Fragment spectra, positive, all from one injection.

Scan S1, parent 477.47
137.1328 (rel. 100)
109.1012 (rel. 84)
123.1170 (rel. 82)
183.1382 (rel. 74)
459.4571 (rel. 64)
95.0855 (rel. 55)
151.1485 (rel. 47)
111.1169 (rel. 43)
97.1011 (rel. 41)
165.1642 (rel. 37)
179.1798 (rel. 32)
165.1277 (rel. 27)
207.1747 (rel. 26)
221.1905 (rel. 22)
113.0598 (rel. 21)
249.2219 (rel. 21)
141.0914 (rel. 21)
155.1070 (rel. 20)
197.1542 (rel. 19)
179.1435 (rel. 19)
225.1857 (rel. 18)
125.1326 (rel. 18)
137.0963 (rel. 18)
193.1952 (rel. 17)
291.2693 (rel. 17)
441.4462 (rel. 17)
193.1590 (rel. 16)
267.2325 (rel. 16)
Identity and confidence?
Low-mass fragments fit 165.1642 C12H21+, 165.1277 C11H17O+, 155.1070 C9H15O2+, 151.1485 C11H19+, 141.0914 C8H13O2+, 137.1328 C10H17+, 137.0963 C9H13O+, 125.1326 C9H17+, 123.1170 C9H15+, 111.1169 C8H15+, 109.1012 C8H13+, 97.1011 C7H13+, 95.0855 C7H11+. Retention 57.4 min.

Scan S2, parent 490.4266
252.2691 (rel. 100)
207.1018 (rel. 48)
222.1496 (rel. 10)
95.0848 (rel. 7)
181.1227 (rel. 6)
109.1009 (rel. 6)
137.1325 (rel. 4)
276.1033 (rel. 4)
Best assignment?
Low-mass fragments fit 109.1009 C8H13+, 95.0848 C7H11+. Retention 58.0 min.

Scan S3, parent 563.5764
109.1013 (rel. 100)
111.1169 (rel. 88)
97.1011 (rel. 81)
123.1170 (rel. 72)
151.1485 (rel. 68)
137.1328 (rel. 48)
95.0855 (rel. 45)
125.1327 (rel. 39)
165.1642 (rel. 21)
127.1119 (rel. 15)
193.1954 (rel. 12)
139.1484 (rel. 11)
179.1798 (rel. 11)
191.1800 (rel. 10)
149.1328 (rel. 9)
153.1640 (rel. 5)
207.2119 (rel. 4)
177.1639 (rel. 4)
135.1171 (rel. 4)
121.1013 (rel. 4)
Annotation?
Low-mass fragments fit 165.1642 C12H21+, 151.1485 C11H19+, 149.1328 C11H17+, 139.1484 C10H19+, 137.1328 C10H17+, 127.1119 C8H15O+, 125.1327 C9H17+, 123.1170 C9H15+, 111.1169 C8H15+, 109.1013 C8H13+, 97.1011 C7H13+, 95.0855 C7H11+. Retention 58.0 min.

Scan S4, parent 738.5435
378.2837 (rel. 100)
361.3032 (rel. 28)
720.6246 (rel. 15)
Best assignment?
No annotation. Retention 57.5 min.

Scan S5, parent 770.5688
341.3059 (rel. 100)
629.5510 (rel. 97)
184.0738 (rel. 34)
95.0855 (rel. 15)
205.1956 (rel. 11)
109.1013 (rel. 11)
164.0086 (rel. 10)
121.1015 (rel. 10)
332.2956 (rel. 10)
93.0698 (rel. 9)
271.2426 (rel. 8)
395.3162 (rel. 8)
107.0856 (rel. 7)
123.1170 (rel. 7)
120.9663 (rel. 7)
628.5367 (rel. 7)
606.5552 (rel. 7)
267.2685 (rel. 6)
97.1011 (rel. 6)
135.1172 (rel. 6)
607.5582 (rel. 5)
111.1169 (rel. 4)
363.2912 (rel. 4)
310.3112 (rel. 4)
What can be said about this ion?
Low-mass fragments fit 135.1172 C10H15+, 123.1170 C9H15+, 121.1015 C9H13+, 109.1013 C8H13+, 107.0856 C8H11+, 97.1011 C7H13+, 95.0855 C7H11+, 93.0698 C7H9+. Retention 59.3 min.

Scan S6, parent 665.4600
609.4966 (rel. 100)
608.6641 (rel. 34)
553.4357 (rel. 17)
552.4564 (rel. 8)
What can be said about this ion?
Ion formula probably C42H64O4P+. What was isolated is the M+2 isotope of that ion. Retention 59.1 min.

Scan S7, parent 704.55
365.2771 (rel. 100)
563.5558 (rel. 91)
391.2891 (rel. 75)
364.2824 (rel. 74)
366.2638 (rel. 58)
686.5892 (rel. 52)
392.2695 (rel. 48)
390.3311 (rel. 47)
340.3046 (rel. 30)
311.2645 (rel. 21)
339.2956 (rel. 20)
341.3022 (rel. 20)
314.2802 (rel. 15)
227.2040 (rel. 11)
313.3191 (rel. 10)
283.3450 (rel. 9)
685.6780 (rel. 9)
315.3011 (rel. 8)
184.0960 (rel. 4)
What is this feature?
Ion formula probably C39H77NO7P+. What was isolated is the M+2 isotope of that ion. Retention 58.1 min.

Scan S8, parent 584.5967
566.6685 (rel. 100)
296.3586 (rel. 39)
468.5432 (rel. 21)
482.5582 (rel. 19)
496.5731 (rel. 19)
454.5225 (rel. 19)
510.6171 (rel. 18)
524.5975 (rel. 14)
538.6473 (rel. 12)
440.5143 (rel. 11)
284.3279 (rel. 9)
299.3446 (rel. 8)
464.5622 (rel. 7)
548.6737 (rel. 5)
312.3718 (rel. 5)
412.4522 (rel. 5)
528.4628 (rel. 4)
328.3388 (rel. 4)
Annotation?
Likely inorganic or metal-containing ion. Confidence 0.65. Retention 58.0 min.

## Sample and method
Sample origin: Homo sapiens
MS platform: LTQ Orbitrap Velos
Preparation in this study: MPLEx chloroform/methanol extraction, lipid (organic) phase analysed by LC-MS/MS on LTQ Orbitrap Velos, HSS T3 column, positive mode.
Treatment: mock infection
Method: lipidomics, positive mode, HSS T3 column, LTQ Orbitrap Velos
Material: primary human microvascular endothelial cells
Time: 36 h
Extract: MPLEx chloroform phase (lipids)
Title: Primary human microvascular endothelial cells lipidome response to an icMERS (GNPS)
Tags: omics, lipidomics, MERS-CoV
MassIVE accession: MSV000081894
